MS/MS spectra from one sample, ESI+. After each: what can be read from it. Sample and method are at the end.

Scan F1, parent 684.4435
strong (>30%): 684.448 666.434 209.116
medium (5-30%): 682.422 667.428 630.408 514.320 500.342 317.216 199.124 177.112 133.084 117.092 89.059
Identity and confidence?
Losses from the precursor: H2O to 666.434, 3 H2O to 630.408. Tentative formulas, best first: C33H67NO11P+ 0.86; C35H62N3O10+ 0.14. Top candidate: [M+H]+ of C33H66NO11P. If C33H67NO11P+: peaks explained: 666.434 C33H65NO10P+, 630.408 C33H61NO8P+, 209.116 C12H17O3+, 177.112 C8H17O4+, 133.084 C6H13O3+, 117.092 C6H13O2+, 89.059 C4H9O2+. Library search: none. Retention 248 s.

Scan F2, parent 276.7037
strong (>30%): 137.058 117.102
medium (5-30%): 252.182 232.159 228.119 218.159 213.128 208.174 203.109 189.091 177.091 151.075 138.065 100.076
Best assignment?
No formula scored well. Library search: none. Retention 248 s.

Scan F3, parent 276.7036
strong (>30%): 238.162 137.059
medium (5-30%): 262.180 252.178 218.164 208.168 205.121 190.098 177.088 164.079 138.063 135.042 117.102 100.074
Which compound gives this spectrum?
No formula scored well. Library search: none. Retention 249 s.

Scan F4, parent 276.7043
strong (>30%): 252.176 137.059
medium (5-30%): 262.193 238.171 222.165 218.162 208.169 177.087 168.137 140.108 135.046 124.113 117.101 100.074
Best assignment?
No formula scored well. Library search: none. Retention 250 s.

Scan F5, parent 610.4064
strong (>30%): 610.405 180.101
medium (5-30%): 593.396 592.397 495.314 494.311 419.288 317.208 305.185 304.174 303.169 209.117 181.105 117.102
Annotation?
Losses from the precursor: H2O to 592.397. Small ions: 117.102 C5H13N2O+. Tentative formulas, best first: C32H56N3O8+ 0.24. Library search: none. Retention 250 s.

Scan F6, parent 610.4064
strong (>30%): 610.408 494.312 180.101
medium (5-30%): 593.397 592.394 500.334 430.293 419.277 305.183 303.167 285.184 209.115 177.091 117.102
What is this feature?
Losses from the precursor: H2O to 592.394. Tentative formulas, best first: C30H61NO9P+ 0.78; C32H56N3O8+ 0.22. Top candidate: [M+H]+ of C30H60NO9P. If C30H61NO9P+: peaks explained: 592.394 C30H59NO8P+, 500.334 C23H51NO8P+, 430.293 C19H45NO7P+, 285.184 C19H25O2+, 209.115 C12H17O3+, 180.101 C10H14NO2+, 177.091 C11H13O2+. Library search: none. Retention 251 s.

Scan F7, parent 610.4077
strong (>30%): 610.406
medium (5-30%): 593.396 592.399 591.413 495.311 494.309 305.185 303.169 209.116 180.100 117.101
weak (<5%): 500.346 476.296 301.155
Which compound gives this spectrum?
Tentative formulas, best first: C30H61NO9P+ 0.65; C35H57NNaO6+ 0.09. Top candidate: [M+H]+ of C30H60NO9P. If C30H61NO9P+: peaks explained: 592.399 C30H59NO8P+, 500.346 C27H51NO5P+, 476.296 C20H47NO9P+, 305.185 C15H30O4P+, 303.169 C15H28O4P+, 209.116 C12H17O3+, 180.100 C10H14NO2+. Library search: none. Retention 252 s.

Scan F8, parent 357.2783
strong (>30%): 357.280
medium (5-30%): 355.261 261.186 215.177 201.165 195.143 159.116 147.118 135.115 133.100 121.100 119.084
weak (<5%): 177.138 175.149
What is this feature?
Small ions: 133.100 C10H13+. No formula scored well. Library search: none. Retention 253 s.

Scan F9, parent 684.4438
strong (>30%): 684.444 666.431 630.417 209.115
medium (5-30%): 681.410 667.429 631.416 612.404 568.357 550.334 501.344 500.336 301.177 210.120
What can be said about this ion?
Losses from the precursor: H2O to 666.431. Tentative formulas, best first: C35H62N3O10+ 0.09. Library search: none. Retention 253 s.

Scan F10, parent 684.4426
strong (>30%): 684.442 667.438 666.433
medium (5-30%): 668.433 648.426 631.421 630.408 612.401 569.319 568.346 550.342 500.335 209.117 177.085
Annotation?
Losses from the precursor: H2O to 666.433, 3 H2O to 630.408. Tentative formulas, best first: C35H62N3O10+ 0.32. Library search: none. Retention 254 s.

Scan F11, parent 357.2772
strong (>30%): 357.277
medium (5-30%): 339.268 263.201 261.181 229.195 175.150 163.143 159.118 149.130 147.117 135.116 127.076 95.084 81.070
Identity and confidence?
Composition C24H37O2+; not identified further. Retention 254 s.

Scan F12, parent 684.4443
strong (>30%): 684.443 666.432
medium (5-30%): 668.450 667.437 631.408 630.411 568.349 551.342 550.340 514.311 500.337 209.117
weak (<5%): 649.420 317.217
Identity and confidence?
Losses from the precursor: H2O to 666.432, 3 H2O to 630.411. No formula scored well. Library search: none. Retention 255 s.

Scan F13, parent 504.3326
strong (>30%): 504.332 [C29H46NO6+ precursor] 114.054 [C5H8NO2+]
medium (5-30%): 502.312 487.324 486.321 [C29H44NO5+ (loss of H2O)] 458.326 [C28H44NO4+ (loss of CH2O2)] 440.313 [C28H42NO3+ (loss of CH2O2 + H2O)] 177.109 102.065 96.043 [C5H6NO+] 89.056 80.055
weak (<5%): 162.111 [C7H16NO3+] 133.084
Annotation?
C29H46NO6+; most likely C29H45NO6 as [M+H]+. No structure assigned. Class: Steroids and steroid derivatives. A better scan would help confirm this. Retention 256 s.

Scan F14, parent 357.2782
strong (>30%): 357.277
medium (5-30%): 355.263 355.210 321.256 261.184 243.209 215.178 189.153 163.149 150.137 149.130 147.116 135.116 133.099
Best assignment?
Losses from the precursor: 2 H2O to 321.256. Small ions: 135.116 C10H15+. No formula scored well. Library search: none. Retention 257 s.

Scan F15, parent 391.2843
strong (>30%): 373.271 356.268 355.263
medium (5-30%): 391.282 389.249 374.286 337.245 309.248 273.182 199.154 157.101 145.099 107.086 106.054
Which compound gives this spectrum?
Losses from the precursor: H2O to 373.271, 2 H2O to 355.263. Small ions: 157.101 C12H13+, 107.086 C8H11+. No formula scored well. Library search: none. Retention 257 s.

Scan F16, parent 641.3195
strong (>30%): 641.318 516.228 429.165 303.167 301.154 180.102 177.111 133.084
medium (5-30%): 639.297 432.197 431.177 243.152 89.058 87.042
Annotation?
Small ions: 89.058 C4H9O2+. Possible markers: 89.058 (polyethylene glycol unit). No formula scored well. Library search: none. Retention 258 s.

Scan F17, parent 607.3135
strong (>30%): 607.314 [C33H43N4O7+ precursor] 291.169 [C16H23N2O3+] 180.102 [C10H14NO2+] 166.086 [C9H12NO2+] 148.075 [C9H10NO+]
medium (5-30%): 605.297 357.144 303.166 301.155 292.171 273.156 167.089 150.090 [C9H12NO+] 149.079
What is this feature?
Tentative composition C33H43N4O7+. Retention 259 s.

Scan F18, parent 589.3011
strong (>30%): 589.304 [C33H41N4O6+ precursor] 466.233 464.216
medium (5-30%): 587.295 586.381 465.221 [C28H33O6+] 421.238 406.210 [C24H28N3O3+] 348.208 347.189 346.189 [C22H24N3O+] 333.184 [C23H25O2+] 299.136 [C17H19N2O3+] 133.084
What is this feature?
C33H41N4O6+; most likely C33H40N4O6 as [M+H]+. No structure assigned. Class: Tetrapyrroles and derivatives. A better scan would help confirm this. Retention 259 s.

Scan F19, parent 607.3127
strong (>30%): 607.311 [C33H43N4O7+ precursor] 303.167 [C17H23N2O3+] 293.185 [C16H25N2O3+] 291.169 [C16H23N2O3+] 166.085 [C9H12NO2+]
medium (5-30%): 589.305 301.149 [C12H21N4O5+] 299.136 [C17H19N2O3+] 292.172 180.101 [C10H14NO2+] 177.111 168.101 [C9H14NO2+] 150.089 148.073
Identity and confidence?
C33H43N4O7+; most likely C33H42N4O7 as [M+H]+. No structure assigned. Retention 259 s.

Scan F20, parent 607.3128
strong (>30%): 607.311 [C33H43N4O7+ precursor] 291.171 166.086 [C9H12NO2+] 148.075 [C9H10NO+]
medium (5-30%): 589.303 [C33H41N4O6+ (loss of H2O)] 341.153 [C24H21O2+] 303.169 [C17H23N2O3+] 293.184 [C16H25N2O3+] 292.171 [C20H22NO+] 273.160 [C16H21N2O2+] 180.103 168.104 167.089 150.090 [C9H12NO+]
What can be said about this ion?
Tentative composition C33H43N4O7+. Class: Tetrapyrroles and derivatives. Retention 260 s.

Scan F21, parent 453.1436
strong (>30%): 251.092 223.085
medium (5-30%): 453.142 [C22H22ClN6O3+ precursor] 357.279 252.095 224.089 207.067 [C11H12ClN2+] 206.057 205.075 196.076 [C13H10NO+] 195.088 194.071 178.066 168.078
What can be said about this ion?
[M+H]+ of C22H21ClN6O3; a weak lead is CCCCc1nc(Cl)c(C(=O)O)n1Cc1ccc(-c2ccc(O)cc2-c2nn[nH]n2)cc1 or something close to it. Class: Benzene and substituted derivatives. Retention 261 s.
Candidates for C22H21ClN6O3 [M+H]+, with the chance of each: CCCCc1nc(Cl)c(C(=O)O)n1Cc1ccc(-c2ccccc2-c2nn[nH]n2)c(O)c1 (in silico) 9% | CCCCc1nc(Cl)c(C(=O)O)n1Cc1ccc(-c2ccc(O)cc2-c2nn[nH]n2)cc1 8% | CCCCc1nc(Cl)c(C(=O)O)n1Cc1ccc(-c2cc(O)ccc2-c2nn[nH]n2)cc1 (in silico) 4% | none of these 79%

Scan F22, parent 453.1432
strong (>30%): 251.092 223.086
medium (5-30%): 453.142 [C22H22ClN6O3+ precursor] 252.096 224.089 222.078 207.066 206.059 [C14H8NO+] 205.074 196.074 195.089 194.072 [C11H13ClN+] 178.064 168.080 [C12H10N+]
What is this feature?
[M+H]+ of C22H21ClN6O3; a weak lead is CCCCc1nc(Cl)c(C(=O)O)n1Cc1ccc(-c2ccc(O)cc2-c2nn[nH]n2)cc1 or something close to it. Class: Benzene and substituted derivatives. Retention 262 s.
Candidates for C22H21ClN6O3 [M+H]+, with the chance of each: CCCCc1nc(Cl)c(C(=O)O)n1Cc1ccc(-c2ccccc2-c2nn[nH]n2)c(O)c1 (in silico) 9% | CCCCc1nc(Cl)c(C(=O)O)n1Cc1ccc(-c2ccc(O)cc2-c2nn[nH]n2)cc1 8% | CCCCc1nc(Cl)c(C(=O)O)n1Cc1ccc(-c2cc(O)ccc2-c2nn[nH]n2)cc1 (in silico) 4% | none of these 79%

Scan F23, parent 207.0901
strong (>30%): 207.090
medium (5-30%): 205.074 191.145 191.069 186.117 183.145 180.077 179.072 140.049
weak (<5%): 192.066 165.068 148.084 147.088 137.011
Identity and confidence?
Composition C14H11N2+; not identified further. A better scan would help confirm this. Retention 263 s.

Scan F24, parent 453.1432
strong (>30%): 251.092 223.086
medium (5-30%): 453.140 [C22H22ClN6O3+ precursor] 357.283 252.091 224.087 206.063 205.075 196.074 [C13H10NO+] 195.087 [C8H11N4O2+] 194.072
weak (<5%): 222.078 208.067 178.066
What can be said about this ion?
[M+H]+ of C22H21ClN6O3; a weak lead is CCCCc1nc(Cl)c(C(=O)O)n1Cc1ccc(-c2ccc(O)cc2-c2nn[nH]n2)cc1 or something close to it. Class: Benzene and substituted derivatives. Retention 263 s.
Candidates for C22H21ClN6O3 [M+H]+, with the chance of each: CCCCc1nc(Cl)c(C(=O)O)n1Cc1ccc(-c2ccccc2-c2nn[nH]n2)c(O)c1 (in silico) 9% | CCCCc1nc(Cl)c(C(=O)O)n1Cc1ccc(-c2ccc(O)cc2-c2nn[nH]n2)cc1 8% | CCCCc1nc(Cl)c(C(=O)O)n1Cc1ccc(-c2cc(O)ccc2-c2nn[nH]n2)cc1 (in silico) 4% | none of these 79%

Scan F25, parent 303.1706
strong (>30%): 303.171 [C17H23N2O3+ precursor] 243.147 [C15H19N2O+ (loss of C2H4O2)] 229.085 [C14H13O3+ (loss of C3H10N2)] 166.086 [C9H12NO2+]
medium (5-30%): 244.153 228.131 226.120 [C15H16NO+ (loss of C2H7NO2)] 215.114 189.064 [C10H9N2O2+] 187.125 167.081 [C8H11N2O2+] 149.069 [C8H9N2O+] 107.060 [C6H7N2+] 81.071
Annotation?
C17H23N2O3+; most likely C17H22N2O3 as [M+H]+. No structure assigned. A better scan would help confirm this. Retention 264 s.

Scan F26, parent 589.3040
strong (>30%): 589.302 [C33H41N4O6+ precursor] 466.236 [C31H32NO3+] 465.224 [C28H33O6+] 464.217 346.192 333.185 [C23H25O2+] 89.059
medium (5-30%): 586.377 421.238 406.212 348.206 [C22H26N3O+] 299.136 [C17H19N2O3+] 265.150 [C9H21N4O5+] 133.084
Best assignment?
C33H41N4O6+; most likely C33H40N4O6 as [M+H]+. No structure assigned. A better scan would help confirm this. Retention 264 s.
Candidates for C33H40N4O6 [M+H]+, with the chance of each: C=CC1=C(C)C(CC2=NC(=Cc3[nH]c(CC4NC(=O)C(C)=C4CC)c(C)c3CCC(=O)O)C(CCC(=O)O)=C2C)NC1=O 27% | CCC1=C(C)C(C=c2[nH]c(=Cc3[nH]c(CC4NC(=O)C(C)=C4CC)c(C)c3CCC(=O)O)c(CCC(=O)O)c2C)=NC1=O 3% | none of these 70%

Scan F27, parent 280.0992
strong (>30%): 280.099 [C14H18NO3S+ precursor]
medium (5-30%): 262.087 [C14H16NO2S+ (loss of H2O)] 234.094 [C13H16NOS+ (loss of CH2O2)] 192.048 [C10H10NOS+ (loss of C4H8O2)] 164.020
weak (<5%): 266.178 263.092 193.060 178.031 [C9H8NOS+] 162.089 [C10H12NO+] 143.071 [C7H11O3+] 137.054 109.101 [C8H13+] 92.051 [C3H10NS+]
What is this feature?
Tentative composition C14H18NO3S+. Retention 266 s.

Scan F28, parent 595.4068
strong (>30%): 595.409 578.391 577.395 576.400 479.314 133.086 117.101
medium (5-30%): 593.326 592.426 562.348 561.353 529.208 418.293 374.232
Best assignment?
Losses from the precursor: H2O to 577.395. Small ions: 117.101 C5H13N2O+. No formula scored well. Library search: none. Retention 267 s.

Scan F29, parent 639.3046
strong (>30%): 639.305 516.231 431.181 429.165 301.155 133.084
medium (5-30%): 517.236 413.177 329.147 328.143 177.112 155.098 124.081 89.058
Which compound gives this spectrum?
Small ions: 89.058 C4H9O2+. Possible markers: 89.058 (polyethylene glycol unit). No formula scored well. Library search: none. Retention 267 s.

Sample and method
Source: Homo sapiens
Acquired on: maXis
Study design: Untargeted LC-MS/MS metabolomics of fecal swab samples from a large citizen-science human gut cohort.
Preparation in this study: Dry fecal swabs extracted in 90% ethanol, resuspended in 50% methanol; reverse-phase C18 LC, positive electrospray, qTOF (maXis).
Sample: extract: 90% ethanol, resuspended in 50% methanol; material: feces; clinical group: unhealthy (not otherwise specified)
Data set: AmericanGut3K dataset
Keywords: Fecal
